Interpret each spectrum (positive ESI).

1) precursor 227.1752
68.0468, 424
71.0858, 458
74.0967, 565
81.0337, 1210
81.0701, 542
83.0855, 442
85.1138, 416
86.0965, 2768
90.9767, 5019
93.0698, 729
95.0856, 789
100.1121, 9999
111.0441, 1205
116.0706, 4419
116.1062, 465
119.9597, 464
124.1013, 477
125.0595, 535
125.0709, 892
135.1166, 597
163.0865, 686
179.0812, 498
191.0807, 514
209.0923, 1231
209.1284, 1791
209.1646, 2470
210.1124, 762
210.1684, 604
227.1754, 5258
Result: Tentative composition C12H23N2O2+. Retention 1.1 min.
Assigned peaks: m/z 71.0858 C5H11+; m/z 74.0967 C4H12N+; m/z 81.0337 C5H5O+; m/z 81.0701 C6H9+; m/z 83.0855 C6H11+; m/z 86.0965 C5H12N+; m/z 93.0698 C7H9+; m/z 95.0856 C7H11+; m/z 100.1121 C6H14N+; m/z 111.0441 C6H7O2+; m/z 116.0706 C5H10NO2+; m/z 116.1062 C6H14NO+; m/z 125.0595 C7H9O2+; m/z 125.0709 C6H9N2O+; m/z 135.1166 C10H15+ (C2H8N2O2 lost); m/z 209.1646 C12H21N2O+ (H2O lost); m/z 227.1754 C12H23N2O2+ (precursor)

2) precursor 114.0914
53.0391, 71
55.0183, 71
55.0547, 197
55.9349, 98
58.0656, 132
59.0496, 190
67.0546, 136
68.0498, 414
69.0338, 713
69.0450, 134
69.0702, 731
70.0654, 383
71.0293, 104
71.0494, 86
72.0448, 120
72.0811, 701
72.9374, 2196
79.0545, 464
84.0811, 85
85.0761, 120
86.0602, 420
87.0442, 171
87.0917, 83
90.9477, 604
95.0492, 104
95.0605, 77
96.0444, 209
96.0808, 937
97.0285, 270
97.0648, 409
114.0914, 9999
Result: Ion C6H12NO+, likely [M+H]+ of C6H11NO; structure open. Retention 1.1 min.
Assigned peaks: m/z 55.0547 C4H7+ (C2H5NO lost); m/z 58.0656 C3H8N+ (C3H4O lost); m/z 59.0496 C3H7O+ (C3H5N lost); m/z 67.0546 C5H7+ (CH5NO lost); m/z 68.0498 C4H6N+ (C2H6O lost); m/z 69.0338 C4H5O+ (C2H7N lost); m/z 69.0702 C5H9+ (CH3NO lost); m/z 70.0654 C4H8N+ (C2H4O lost); m/z 72.0448 C3H6NO+ (C3H6 lost); m/z 72.0811 C4H10N+ (C2H2O lost); m/z 79.0545 C6H7+ (H2O + NH3 lost); m/z 86.0602 C4H8NO+ (C2H4 lost); m/z 96.0808 C6H10N+ (H2O lost); m/z 97.0648 C6H9O+ (NH3 lost); m/z 114.0914 C6H12NO+ (precursor)
Structure candidates for C6H11NO [M+H]+, most likely first: 13% Caprolactam, OC1=NCCCCC1; 5% 3-iminohexan-2-one, CCCC(=N)C(C)=O; 82% not listed

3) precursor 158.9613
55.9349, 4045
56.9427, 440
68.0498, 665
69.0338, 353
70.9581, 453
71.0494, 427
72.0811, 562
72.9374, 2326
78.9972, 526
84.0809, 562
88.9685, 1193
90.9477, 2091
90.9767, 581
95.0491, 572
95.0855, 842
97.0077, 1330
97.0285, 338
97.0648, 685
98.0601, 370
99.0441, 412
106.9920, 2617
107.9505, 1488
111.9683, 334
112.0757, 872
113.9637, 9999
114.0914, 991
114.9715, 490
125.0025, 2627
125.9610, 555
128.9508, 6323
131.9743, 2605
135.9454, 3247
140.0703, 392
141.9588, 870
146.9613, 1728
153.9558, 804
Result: Likely inorganic or metal-containing ion. Retention 1.1 min.

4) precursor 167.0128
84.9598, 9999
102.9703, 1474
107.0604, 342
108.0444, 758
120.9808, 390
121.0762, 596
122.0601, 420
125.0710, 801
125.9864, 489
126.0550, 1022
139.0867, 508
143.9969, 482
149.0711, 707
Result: Likely calcium adduct ion: CaC5H7N2O2+. Retention 1.1 min.

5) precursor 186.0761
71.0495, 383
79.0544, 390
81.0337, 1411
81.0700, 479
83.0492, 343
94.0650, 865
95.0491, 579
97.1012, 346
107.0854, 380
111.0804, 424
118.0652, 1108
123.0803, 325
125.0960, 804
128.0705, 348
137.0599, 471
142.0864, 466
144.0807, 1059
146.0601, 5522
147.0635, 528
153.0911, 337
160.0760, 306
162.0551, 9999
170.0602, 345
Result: Composition C8H12NO4+; not identified further. This scan alone may not settle the call. Some main peaks are unassigned, so the spectrum may be mixed. Retention 1.2 min.

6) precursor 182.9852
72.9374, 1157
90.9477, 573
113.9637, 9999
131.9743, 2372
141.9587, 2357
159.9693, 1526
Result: Likely inorganic or metal-containing ion. Retention 1.2 min.

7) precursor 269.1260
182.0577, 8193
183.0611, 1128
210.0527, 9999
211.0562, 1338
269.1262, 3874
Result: Likely Hypaphorine, C[N+](C)(C)C(Cc1c[nH]c2ccccc12)C(=O)O (C14H18N2O2, [M+Na]+). Retention 1.2 min.
Assigned peaks: m/z 182.0577 C10H9NNaO+ (C4H9NO lost); m/z 210.0527 C11H9NNaO2+ (C3H9N lost); m/z 269.1262 C14H18N2NaO2+ (precursor)
Structure candidates, most likely first: 81% Hypaphorine, C[N+](C)(C)C(Cc1c[nH]c2ccccc12)C(=O)O as [M+Na]+; 7% 3-(1H-indol-3-yl)-2-(propylamino)propanoic acid, CCCNC(Cc1c[nH]c2ccccc12)C(=O)O as [M+Na]+; 12% not listed

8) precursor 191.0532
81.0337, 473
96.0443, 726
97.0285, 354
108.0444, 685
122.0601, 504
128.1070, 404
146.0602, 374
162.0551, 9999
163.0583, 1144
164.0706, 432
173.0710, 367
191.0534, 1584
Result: Ion C10H8NO3+, likely [M+H]+ of C10H7NO3; structure open. The selected precursor is its M+1 isotope peak. Retention 1.2 min.

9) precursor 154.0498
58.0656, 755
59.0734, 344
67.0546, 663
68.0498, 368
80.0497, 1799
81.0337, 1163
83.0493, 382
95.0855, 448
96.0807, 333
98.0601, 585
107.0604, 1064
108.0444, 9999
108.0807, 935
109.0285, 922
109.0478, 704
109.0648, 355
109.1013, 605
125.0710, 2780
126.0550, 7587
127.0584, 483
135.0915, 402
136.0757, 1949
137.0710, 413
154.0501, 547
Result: Ion C7H8NO3+, likely [M+H]+ of C7H7NO3; structure open. Retention 1.2 min.
Assigned peaks: m/z 67.0546 C5H7+ (C2HNO3 lost); m/z 80.0497 C5H6N+ (C2H2O3 lost); m/z 81.0337 C5H5O+ (C2H3NO2 lost); m/z 98.0601 C5H8NO+ (C2O2 lost); m/z 108.0444 C6H6NO+ (CH2O2 lost); m/z 109.0285 C6H5O2+ (CH3NO lost); m/z 126.0550 C6H8NO2+ (CO lost); m/z 154.0501 C7H8NO3+ (precursor)

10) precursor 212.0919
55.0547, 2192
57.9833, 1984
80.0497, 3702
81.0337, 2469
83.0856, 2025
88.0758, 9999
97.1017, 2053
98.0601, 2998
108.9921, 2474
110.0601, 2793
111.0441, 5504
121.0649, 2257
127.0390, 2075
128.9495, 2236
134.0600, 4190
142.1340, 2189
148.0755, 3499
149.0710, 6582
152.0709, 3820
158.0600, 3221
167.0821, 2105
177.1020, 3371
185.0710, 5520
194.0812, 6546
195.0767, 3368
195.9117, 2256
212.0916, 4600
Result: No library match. No confident formula. Neutral losses: H2O to 194.0812, C2H4O2 to 152.0709, CH2O2 + H2O to 148.0755, C5H8O4 to 80.0497. Fragments with one fitting formula: 167.0821 C8H11N2O2+, 152.0709 C8H10NO2+, 148.0755 C9H10NO+, 127.0390 C6H7O3+, 121.0649 C8H9O+, 111.0441 C6H7O2+, 110.0601 C6H8NO+, 98.0601 C5H8NO+, 97.1017 C7H13+, 88.0758 C4H10NO+, 83.0856 C6H11+, 81.0337 C5H5O+, 80.0497 C5H6N+, 55.0547 C4H7+. Retention 1.2 min.

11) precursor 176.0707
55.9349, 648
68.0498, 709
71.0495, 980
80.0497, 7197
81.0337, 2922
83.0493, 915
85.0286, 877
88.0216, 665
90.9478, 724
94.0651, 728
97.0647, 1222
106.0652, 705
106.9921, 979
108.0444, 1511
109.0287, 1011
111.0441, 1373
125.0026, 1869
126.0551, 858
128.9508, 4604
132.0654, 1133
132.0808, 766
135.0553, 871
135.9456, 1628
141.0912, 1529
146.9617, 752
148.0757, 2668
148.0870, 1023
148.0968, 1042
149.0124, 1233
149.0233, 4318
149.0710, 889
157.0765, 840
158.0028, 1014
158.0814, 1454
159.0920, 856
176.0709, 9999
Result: Composition C10H10NO2+; not identified further. May be an in-source fragment. Retention 1.2 min.

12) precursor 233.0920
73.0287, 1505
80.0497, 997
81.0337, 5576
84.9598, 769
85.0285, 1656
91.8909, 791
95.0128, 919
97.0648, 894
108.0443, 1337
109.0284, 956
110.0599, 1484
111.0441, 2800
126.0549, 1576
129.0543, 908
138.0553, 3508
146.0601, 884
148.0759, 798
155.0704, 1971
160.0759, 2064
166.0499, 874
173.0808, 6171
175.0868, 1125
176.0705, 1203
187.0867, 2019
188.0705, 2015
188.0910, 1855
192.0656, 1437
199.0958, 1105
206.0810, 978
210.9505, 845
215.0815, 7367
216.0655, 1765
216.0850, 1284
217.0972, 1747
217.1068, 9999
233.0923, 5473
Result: Composition C12H13N2O3+; not identified further. Retention 1.3 min.
Assigned peaks: m/z 73.0287 C3H5O2+; m/z 80.0497 C5H6N+; m/z 81.0337 C5H5O+; m/z 85.0285 C4H5O2+; m/z 95.0128 C5H3O2+; m/z 97.0648 C6H9O+; m/z 108.0443 C6H6NO+; m/z 109.0284 C6H5O2+; m/z 110.0599 C6H8NO+; m/z 111.0441 C6H7O2+; m/z 126.0549 C6H8NO2+; m/z 129.0543 C6H9O3+; m/z 138.0553 C7H8NO2+ (C5H5NO lost); m/z 146.0601 C9H8NO+ (C3H5NO2 lost); m/z 148.0759 C9H10NO+ (C3H3NO2 lost); m/z 155.0704 C8H11O3+ (C4H2N2 lost); m/z 160.0759 C10H10NO+ (C2H3NO2 lost); m/z 166.0499 C8H8NO3+ (C4H5N lost); m/z 176.0705 C10H10NO2+ (C2H3NO lost); m/z 187.0867 C11H11N2O+ (CH2O2 lost); m/z 188.0705 C11H10NO2+ (CH3NO lost); m/z 192.0656 C10H10NO3+ (C2H3N lost); m/z 206.0810 C11H12NO3+ (HCN lost); m/z 215.0815 C12H11N2O2+ (H2O lost); m/z 216.0655 C12H10NO3+ (NH3 lost); m/z 233.0923 C12H13N2O3+ (precursor)

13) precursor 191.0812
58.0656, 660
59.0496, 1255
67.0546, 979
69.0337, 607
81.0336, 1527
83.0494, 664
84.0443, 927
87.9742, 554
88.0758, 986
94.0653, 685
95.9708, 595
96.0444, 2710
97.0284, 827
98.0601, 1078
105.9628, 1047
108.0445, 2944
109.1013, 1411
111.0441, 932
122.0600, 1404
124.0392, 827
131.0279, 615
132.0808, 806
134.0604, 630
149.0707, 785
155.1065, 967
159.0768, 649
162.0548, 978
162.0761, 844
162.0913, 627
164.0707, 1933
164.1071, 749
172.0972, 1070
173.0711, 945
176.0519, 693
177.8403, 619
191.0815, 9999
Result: Composition C10H11N2O2+; not identified further. This scan alone may not settle the call. Retention 1.3 min.
Assigned peaks: m/z 59.0496 C3H7O+; m/z 67.0546 C5H7+; m/z 69.0337 C4H5O+; m/z 81.0336 C5H5O+; m/z 83.0494 C5H7O+; m/z 84.0443 C4H6NO+; m/z 94.0653 C6H8N+ (C4H3NO2 lost); m/z 96.0444 C5H6NO+ (C5H5NO lost); m/z 97.0284 C5H5O2+ (C5H6N2 lost); m/z 98.0601 C5H8NO+ (C5H3NO lost); m/z 108.0445 C6H6NO+ (C4H5NO lost); m/z 111.0441 C6H7O2+ (C4H4N2 lost); m/z 122.0600 C7H8NO+ (C3H3NO lost); m/z 124.0392 C6H6NO2+ (C4H5N lost); m/z 132.0808 C9H10N+ (CHNO2 lost); m/z 134.0604 C8H8NO+ (C2H3NO lost); m/z 149.0707 C8H9N2O+ (C2H2O lost); m/z 162.0548 C9H8NO2+ (CH3N lost); m/z 164.0707 C9H10NO2+ (HCN lost); m/z 173.0711 C10H9N2O+ (H2O lost); m/z 191.0815 C10H11N2O2+ (precursor)

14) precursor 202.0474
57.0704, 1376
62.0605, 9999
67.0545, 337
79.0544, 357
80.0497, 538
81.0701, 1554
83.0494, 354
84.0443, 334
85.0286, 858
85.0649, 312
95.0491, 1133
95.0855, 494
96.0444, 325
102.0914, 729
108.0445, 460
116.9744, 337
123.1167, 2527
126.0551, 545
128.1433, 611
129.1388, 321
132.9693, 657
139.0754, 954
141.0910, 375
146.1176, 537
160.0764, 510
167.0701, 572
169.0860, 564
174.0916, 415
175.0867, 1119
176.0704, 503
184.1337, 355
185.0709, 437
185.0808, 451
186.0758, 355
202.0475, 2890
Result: Composition C9H9NNaO3+; not identified further. This ion alone may not settle the call. Retention 1.3 min.

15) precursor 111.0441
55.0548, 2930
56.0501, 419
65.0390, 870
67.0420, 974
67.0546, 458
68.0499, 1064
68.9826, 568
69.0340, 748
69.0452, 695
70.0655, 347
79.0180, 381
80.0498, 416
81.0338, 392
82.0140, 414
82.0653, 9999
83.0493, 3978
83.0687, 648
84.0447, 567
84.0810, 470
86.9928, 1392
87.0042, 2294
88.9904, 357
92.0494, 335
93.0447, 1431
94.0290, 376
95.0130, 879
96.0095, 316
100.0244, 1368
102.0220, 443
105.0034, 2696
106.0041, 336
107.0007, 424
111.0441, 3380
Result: Ion C6H7O2+, likely [M+H]+ of C6H6O2; structure open. Retention 1.3 min.

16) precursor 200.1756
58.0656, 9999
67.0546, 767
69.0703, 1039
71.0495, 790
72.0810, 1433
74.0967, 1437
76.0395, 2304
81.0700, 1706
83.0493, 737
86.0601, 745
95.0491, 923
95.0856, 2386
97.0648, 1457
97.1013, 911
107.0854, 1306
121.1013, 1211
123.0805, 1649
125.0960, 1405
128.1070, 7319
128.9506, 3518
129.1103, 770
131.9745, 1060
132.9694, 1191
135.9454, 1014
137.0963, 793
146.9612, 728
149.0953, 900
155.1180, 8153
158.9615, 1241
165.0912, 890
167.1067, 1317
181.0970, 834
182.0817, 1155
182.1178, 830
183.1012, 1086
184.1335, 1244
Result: Tentative composition C10H22N3O+. Retention 1.3 min.
Assigned peaks: m/z 58.0656 C3H8N+; m/z 67.0546 C5H7+; m/z 69.0703 C5H9+; m/z 71.0495 C4H7O+; m/z 72.0810 C4H10N+; m/z 74.0967 C4H12N+; m/z 81.0700 C6H9+; m/z 83.0493 C5H7O+; m/z 86.0601 C4H8NO+; m/z 95.0491 C6H7O+; m/z 95.0856 C7H11+; m/z 97.0648 C6H9O+; m/z 97.1013 C7H13+; m/z 107.0854 C8H11+ (C2H11N3O lost); m/z 121.1013 C9H13+ (CH9N3O lost); m/z 125.0960 C8H13O+ (C2H9N3 lost); m/z 128.1070 C7H14NO+ (C3H8N2 lost); m/z 155.1180 C8H15N2O+ (C2H7N lost)

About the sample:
Organism or sample type: Homo sapiens
MS platform: Q Exactive
Material: human milk
Accession: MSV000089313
